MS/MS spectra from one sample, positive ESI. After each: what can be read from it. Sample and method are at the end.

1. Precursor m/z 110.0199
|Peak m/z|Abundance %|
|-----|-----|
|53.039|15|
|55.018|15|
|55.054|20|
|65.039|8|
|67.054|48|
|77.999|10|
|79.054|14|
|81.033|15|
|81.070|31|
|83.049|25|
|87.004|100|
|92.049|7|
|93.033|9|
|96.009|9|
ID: Fragments with one fitting formula: 65.039 C5H5+, 55.018 C3H3O+. It comes off at 1.2 min.

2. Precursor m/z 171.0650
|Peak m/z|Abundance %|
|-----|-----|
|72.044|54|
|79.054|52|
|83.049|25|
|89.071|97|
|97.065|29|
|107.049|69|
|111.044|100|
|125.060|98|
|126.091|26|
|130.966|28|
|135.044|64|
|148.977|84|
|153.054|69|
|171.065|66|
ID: C8H11O4+; most likely C8H10O4 as [M+H]+. No structure assigned. Estimated probability 0.79. It comes off at 1.2 min.
Fragment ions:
- 79.054: C6H7+
- 83.049: C5H7O+
- 97.065: C6H9O+
- 107.049: C7H7O+
- 111.044: C6H7O2+
- 125.060: C7H9O2+
- 135.044: C8H7O2+
- 153.054: C8H9O3+
- 171.065: C8H11O4+ (precursor)

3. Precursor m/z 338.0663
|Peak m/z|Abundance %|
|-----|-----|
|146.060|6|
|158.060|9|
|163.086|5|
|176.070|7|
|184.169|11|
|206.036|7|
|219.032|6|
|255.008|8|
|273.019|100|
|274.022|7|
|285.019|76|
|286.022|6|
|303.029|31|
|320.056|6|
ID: C12H18Cl2N3O4+; most likely C12H14Cl2N2O4 as [M+NH4]+. No structure assigned. Estimated probability 0.86. It comes off at 1.2 min.
Chance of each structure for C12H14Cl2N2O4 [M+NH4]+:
- NC(=O)c1ccc(C(O)C(CO)NC(=O)C(Cl)Cl)cc1: 0.18
- O=CNc1ccc(C(O)C(CO)NC(=O)C(Cl)Cl)cc1 (in silico): 0.12
- something else: 0.70
Fragment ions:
- 146.060: C9H8NO+
- 158.060: C10H8NO+
- 163.086: C9H11N2O+
- 176.070: C10H10NO2+
- 206.036: C11H9ClNO+
- 219.032: C11H8ClN2O+
- 255.008: C11H9Cl2N2O+
- 273.019: C11H11Cl2N2O2+
- 285.019: C12H11Cl2N2O2+
- 303.029: C12H13Cl2N2O3+
- 320.056: C12H16Cl2N3O3+

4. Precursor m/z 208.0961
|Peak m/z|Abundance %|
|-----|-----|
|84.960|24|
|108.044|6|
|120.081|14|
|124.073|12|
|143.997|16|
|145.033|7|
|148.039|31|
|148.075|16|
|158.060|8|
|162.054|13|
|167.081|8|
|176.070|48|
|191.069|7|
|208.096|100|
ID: Best ion formula, uncertain: C11H14NO3+. Estimated probability 0.78. It comes off at 1.2 min.
Fragment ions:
- 108.044: C6H6NO+
- 120.081: C8H10N+
- 148.039: C8H6NO2+
- 148.075: C9H10NO+
- 158.060: C10H8NO+
- 162.054: C9H8NO2+
- 176.070: C10H10NO2+
- 191.069: C11H11O3+
- 208.096: C11H14NO3+ (precursor)

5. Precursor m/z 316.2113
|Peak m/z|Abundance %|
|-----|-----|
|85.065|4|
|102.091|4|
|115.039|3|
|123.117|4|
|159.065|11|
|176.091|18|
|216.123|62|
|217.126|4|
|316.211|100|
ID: [M+H]+ of C16H29NO5; best candidate, uncertain: COC(=O)CCC(=O)OCCN1C(C)(C)CC(O)CC1(C)C. Estimated probability 0.65. It comes off at 1.2 min.
Chance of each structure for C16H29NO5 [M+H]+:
- COC(=O)CCC(=O)OCCN1C(C)(C)CC(O)CC1(C)C: 0.65
- C=C(CC(=O)OC)OOCCN1C(C)(C)CC(O)CC1(C)C: 0.06
- COC(=O)CCC(=O)OCCN1C(C)(C)CCC(O)C1(C)C: 0.03
- something else: 0.26
Fragment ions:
- 85.065: C5H9O+
- 102.091: C5H12NO+
- 115.039: C5H7O3+
- 123.117: C9H15+
- 159.065: C7H11O4+
- 176.091: C7H14NO4+
- 216.123: C10H18NO4+
- 316.211: C16H30NO5+ (precursor)

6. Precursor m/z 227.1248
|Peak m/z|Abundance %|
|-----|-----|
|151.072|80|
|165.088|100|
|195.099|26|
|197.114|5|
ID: Mass differences fit CH4O to 195.099. Candidate ion formulas, none certain: C10H20NaO4+ (78% of fragment height). It comes off at 1.2 min.

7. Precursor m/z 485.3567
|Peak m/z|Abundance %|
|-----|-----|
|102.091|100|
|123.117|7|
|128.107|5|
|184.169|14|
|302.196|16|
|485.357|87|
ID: [M+H]+ of C26H48N2O6, probably CC1(C)CC(OC(=O)CCC(=O)OC2CC(C)(C)N(CCO)C(C)(C)C2)CC(C)(C)N1CCO. Estimated probability 0.72. It comes off at 1.2 min.
Chance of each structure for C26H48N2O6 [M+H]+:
- CC1(C)CC(OC(=O)CCC(=O)OC2CC(C)(C)N(CCO)C(C)(C)C2)CC(C)(C)N1CCO: 0.72
- CCON1C(C)(C)CC(OC(=O)CCC(=O)OC2CC(C)(C)N(OCC)C(C)(C)C2)CC1(C)C: 0.04
- something else: 0.24
Fragment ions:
- 102.091: C5H12NO+
- 123.117: C9H15+
- 128.107: C7H14NO+
- 184.169: C11H22NO+ from *C1CC(C)(C)N(CCO)C(C)(C)C1
- 302.196: C15H28NO5+ from *OC(=O)CCC(=O)OC1CC(C)(C)N(CCO)C(C)(C)C1
- 485.357: C26H49N2O6+ (precursor)

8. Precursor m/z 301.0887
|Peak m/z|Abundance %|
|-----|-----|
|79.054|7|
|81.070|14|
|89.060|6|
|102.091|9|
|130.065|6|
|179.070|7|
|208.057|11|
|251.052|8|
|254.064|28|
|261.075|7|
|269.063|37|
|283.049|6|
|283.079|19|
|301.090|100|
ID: Best ion formula, uncertain: C11H18NaO8+. Estimated probability 0.63. It comes off at 1.3 min.
Fragment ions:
- 79.054: C6H7+
- 81.070: C6H9+
- 89.060: C4H9O2+
- 179.070: C10H11O3+
- 269.063: C10H14NaO7+
- 283.079: C11H16NaO7+
- 301.090: C11H18NaO8+ (precursor)

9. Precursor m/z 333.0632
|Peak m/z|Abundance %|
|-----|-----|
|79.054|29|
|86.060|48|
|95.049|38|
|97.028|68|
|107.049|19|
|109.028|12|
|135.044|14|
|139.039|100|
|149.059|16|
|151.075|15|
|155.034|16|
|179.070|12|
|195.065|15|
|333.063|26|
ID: Likely calcium adduct ion: CaC15H17O6+. Estimated probability 0.53. It comes off at 1.3 min.

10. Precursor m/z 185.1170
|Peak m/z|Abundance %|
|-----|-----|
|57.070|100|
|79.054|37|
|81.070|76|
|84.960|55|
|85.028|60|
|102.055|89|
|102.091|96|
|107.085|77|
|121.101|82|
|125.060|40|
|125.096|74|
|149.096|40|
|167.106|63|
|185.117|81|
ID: Mass differences fit H2O to 167.106, 2 H2O to 149.096, C2H4O2 to 125.096, CH2O2 + H2O to 121.101. Fragments with one fitting formula: 167.106 C10H15O2+, 125.096 C8H13O+, 125.060 C7H9O2+, 121.101 C9H13+, 107.085 C8H11+, 85.028 C4H5O2+, 81.070 C6H9+, 79.054 C6H7+, 57.070 C4H9+. It comes off at 1.3 min.

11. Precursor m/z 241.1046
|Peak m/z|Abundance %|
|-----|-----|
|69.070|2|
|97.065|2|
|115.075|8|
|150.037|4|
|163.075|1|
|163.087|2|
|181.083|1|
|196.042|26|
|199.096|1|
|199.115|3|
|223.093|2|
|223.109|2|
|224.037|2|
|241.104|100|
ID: Best ion formula, uncertain: C10H18NaO5+. This scan alone may not settle the call. It comes off at 1.3 min.

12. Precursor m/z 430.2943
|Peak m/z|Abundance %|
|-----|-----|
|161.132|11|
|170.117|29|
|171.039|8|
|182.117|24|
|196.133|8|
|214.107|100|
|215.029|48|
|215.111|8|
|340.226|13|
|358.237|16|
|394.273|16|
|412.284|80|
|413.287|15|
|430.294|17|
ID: [M+H]+ of C26H39NO4, probably CCC(C)c1c(O)c(C(=O)C2C3C(C)CC(C)CC3C=CC2C2(C)OC2C)c(O)n1C. Estimated probability 0.73. It comes off at 1.4 min.
Chance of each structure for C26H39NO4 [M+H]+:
- CCC(C)c1c(O)c(C(=O)C2C3C(C)CC(C)CC3C=CC2C2(C)OC2C)c(O)n1C: 0.73
- C=C(C(C)O)C1C=CC2CC(C)CC(C)C2C1C(O)=C1C(=O)C(C(C)CC)N(C)C1=O: 0.08
- CC1=CC2CC(C)CC(C)C2C(C(=O)C2=C(O)C(C(C)C)N(C)C2=O)C1C1(C)OC1C: 0.03
- something else: 0.16
Fragment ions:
- 161.132: C12H17+
- 170.117: C9H16NO2+ from *c1c(O)c(C(C)CC)n(C)c1O
- 182.117: C10H16NO2+
- 196.133: C11H18NO2+
- 214.107: C10H16NO4+
- 340.226: C22H30NO2+
- 358.237: C22H32NO3+ from *C1C=CC2CC(C)CC(C)C2C1C(=O)c1c(O)c(C(C)CC)n(C)c1O
- 394.273: C26H36NO2+
- 412.284: C26H38NO3+
- 430.294: C26H40NO4+ (precursor)

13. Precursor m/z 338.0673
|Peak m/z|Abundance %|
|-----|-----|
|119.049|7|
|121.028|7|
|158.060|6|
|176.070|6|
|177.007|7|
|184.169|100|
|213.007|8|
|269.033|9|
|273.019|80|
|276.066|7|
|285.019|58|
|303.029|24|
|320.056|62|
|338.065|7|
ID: Likely metal adduct ion. Estimated probability 0.53. It comes off at 1.4 min.

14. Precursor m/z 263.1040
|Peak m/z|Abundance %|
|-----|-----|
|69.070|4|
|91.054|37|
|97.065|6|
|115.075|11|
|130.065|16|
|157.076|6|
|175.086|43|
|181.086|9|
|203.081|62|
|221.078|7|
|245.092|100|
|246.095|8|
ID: Fragments with one fitting formula: 157.076 C10H9N2+, 130.065 C9H8N+, 115.075 C6H11O2+, 97.065 C6H9O+, 91.054 C7H7+. It comes off at 1.4 min.

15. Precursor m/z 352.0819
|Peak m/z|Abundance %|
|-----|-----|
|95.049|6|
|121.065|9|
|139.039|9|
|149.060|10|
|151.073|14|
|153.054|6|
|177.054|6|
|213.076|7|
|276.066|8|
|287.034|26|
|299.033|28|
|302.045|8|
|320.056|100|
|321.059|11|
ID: [M+NH4]+ of C13H16Cl2N2O4; best candidate, uncertain: CC(=O)Nc1ccc(C(O)C(CO)NC(=O)C(Cl)Cl)cc1. This scan alone may not settle the call. Estimated probability 0.61. It comes off at 1.4 min.
Chance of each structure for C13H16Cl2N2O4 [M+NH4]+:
- CC(=O)Nc1ccc(C(O)C(CO)NC(=O)C(Cl)Cl)cc1: 0.61
- something else: 0.39
Fragment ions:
- 95.049: C6H7O+
- 121.065: C8H9O+
- 139.039: C7H7O3+
- 149.060: C9H9O2+
- 153.054: C8H9O3+
- 177.054: C10H9O3+
- 276.066: C11H16Cl2N3O+
- 287.034: C12H13Cl2N2O2+
- 299.033: C13H13Cl2N2O2+
- 302.045: C12H14Cl2N3O2+
- 320.056: C12H16Cl2N3O3+

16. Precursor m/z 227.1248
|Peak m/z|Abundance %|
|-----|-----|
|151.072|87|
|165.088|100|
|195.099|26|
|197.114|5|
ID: Mass differences fit CH4O to 195.099. Candidate ion formulas, none certain: C10H20NaO4+ (82% of fragment height). It comes off at 1.4 min.

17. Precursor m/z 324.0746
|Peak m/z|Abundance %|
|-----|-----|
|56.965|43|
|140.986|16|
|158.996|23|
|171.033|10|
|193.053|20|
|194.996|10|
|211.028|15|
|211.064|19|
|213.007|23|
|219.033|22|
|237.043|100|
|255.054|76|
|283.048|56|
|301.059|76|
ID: Likely metal adduct ion. Estimated probability 0.71. It comes off at 1.4 min.

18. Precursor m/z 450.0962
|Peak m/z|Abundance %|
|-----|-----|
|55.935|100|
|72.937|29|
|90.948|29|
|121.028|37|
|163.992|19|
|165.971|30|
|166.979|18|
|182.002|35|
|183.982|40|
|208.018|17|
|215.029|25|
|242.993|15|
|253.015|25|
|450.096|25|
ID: Not annotated. It comes off at 1.4 min.

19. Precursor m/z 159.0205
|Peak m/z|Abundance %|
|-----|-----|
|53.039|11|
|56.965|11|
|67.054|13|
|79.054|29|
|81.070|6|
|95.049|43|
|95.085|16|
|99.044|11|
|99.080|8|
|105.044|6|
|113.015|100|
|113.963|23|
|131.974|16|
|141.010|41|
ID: C7H8ClO2+; most likely C7H7ClO2 as [M+H]+. No structure assigned. Estimated probability 0.81. It comes off at 1.4 min.
Chance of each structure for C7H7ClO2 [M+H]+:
- O=C(O)C=CC=CC=CCl (in silico): 0.13
- something else: 0.87
Fragment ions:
- 53.039: C4H5+
- 67.054: C5H7+
- 79.054: C6H7+
- 95.049: C6H7O+
- 99.044: C5H7O2+
- 113.015: C6H6Cl+
- 141.010: C7H6ClO+

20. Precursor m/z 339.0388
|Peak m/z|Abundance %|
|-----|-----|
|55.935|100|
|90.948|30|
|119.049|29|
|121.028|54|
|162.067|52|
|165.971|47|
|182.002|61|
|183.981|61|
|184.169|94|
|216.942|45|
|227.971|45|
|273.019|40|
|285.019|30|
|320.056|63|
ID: Likely iron adduct ion: FeC13H17NO6+. Estimated probability 0.80. It comes off at 1.5 min.

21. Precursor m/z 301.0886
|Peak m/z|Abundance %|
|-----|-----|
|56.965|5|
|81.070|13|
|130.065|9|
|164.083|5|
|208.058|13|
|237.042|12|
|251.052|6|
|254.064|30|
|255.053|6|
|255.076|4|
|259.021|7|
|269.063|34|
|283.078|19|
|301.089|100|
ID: Likely metal adduct ion. Estimated probability 0.53. It comes off at 1.5 min.

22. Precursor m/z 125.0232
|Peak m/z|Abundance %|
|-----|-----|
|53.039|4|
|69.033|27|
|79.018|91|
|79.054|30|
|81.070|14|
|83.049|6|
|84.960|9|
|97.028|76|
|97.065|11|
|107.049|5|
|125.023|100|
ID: C6H5O3+; most likely C6H4O3 as [M+H]+. No structure assigned. Estimated probability 0.76. It comes off at 1.5 min.
Chance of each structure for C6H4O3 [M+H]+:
- 2,5-Furandicarboxaldehyde, O=Cc1ccc(C=O)o1: 0.03
- 6-oxopyran-3-carbaldehyde, O=Cc1ccc(=O)oc1: 0.03
- 2-(5-oxofuran-2-ylidene)acetaldehyde, O=CC=C1C=CC(=O)O1: 0.03
- 7,8-dioxabicyclo[4.2.0]octa-1,3,5-trien-2-ol, Oc1cccc2ooc12: 0.03
- something else: 0.88
Fragment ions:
- 53.039: C4H5+
- 69.033: C4H5O+
- 79.018: C5H3O+
- 97.028: C5H5O2+
- 125.023: C6H5O3+ (precursor)

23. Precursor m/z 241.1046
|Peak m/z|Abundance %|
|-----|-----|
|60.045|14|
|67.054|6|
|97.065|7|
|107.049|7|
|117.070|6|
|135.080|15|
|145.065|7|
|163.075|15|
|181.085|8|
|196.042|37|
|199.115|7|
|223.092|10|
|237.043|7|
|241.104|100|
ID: Best ion formula, uncertain: C10H18NaO5+. Another ion of the same compound would help confirm this. Estimated probability 0.53. It comes off at 1.5 min.
Fragment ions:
- 67.054: C5H7+
- 97.065: C6H9O+
- 107.049: C7H7O+
- 117.070: C9H9+
- 135.080: C9H11O+
- 145.065: C10H9O+
- 163.075: C10H11O2+
- 181.085: C10H13O3+
- 241.104: C10H18NaO5+ (precursor)

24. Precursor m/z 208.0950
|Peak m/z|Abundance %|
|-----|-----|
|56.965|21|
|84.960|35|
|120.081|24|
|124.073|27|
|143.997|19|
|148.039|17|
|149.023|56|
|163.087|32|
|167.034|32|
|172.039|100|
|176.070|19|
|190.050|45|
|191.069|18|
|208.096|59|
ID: Mass differences fit NH3 to 191.069. Fragments with one fitting formula: 120.081 C8H10N+. It comes off at 1.6 min.

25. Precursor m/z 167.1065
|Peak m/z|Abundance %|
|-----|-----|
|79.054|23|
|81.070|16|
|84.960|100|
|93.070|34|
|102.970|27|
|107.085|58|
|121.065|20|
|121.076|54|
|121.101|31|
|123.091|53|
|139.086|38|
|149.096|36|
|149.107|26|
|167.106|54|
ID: Composition C10H15O2+; not identified further. This scan alone may not settle the call. It comes off at 1.6 min.

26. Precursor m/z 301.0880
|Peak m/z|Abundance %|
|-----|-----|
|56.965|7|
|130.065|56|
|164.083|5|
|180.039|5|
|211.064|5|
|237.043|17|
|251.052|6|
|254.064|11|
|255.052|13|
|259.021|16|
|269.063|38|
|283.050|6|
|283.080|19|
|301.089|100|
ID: Likely metal adduct ion. Estimated probability 0.57. It comes off at 1.7 min.

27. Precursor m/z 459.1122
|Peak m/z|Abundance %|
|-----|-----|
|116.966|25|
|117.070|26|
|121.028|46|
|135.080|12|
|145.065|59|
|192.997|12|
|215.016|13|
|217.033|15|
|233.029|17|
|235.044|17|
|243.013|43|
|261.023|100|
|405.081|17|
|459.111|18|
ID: Likely calcium adduct ion: CaC14H26N3O10Na+. Estimated probability 0.61. It comes off at 1.7 min.

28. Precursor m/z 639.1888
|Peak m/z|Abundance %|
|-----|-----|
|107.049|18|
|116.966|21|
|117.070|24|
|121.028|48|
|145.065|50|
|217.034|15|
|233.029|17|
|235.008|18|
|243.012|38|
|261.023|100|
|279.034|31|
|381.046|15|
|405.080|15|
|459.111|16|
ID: Fragments with one fitting formula: 117.070 C9H9+, 107.049 C7H7O+. Candidate ion formulas, none certain: C28H40NaO11S2+ (95% of fragment height). It comes off at 1.7 min.

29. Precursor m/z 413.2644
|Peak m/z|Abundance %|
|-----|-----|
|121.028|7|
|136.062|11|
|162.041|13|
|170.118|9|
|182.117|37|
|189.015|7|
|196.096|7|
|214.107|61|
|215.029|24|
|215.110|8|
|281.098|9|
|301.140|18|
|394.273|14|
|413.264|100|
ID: Composition C24H38NaO4+; not identified further. This scan alone may not settle the call. Some main peaks are unassigned, so the spectrum may be mixed. It comes off at 1.7 min.

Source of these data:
Source: Alternaria
Instrument: Q Exactive
Study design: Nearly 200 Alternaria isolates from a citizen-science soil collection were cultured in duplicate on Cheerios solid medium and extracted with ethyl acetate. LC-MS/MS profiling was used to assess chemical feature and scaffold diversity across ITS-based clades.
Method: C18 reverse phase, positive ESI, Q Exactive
Extract: ethyl acetate
Material: fungal culture extract
Time: 3 weeks
Study: Chemical and Genetic Fungal Diversity
MassIVE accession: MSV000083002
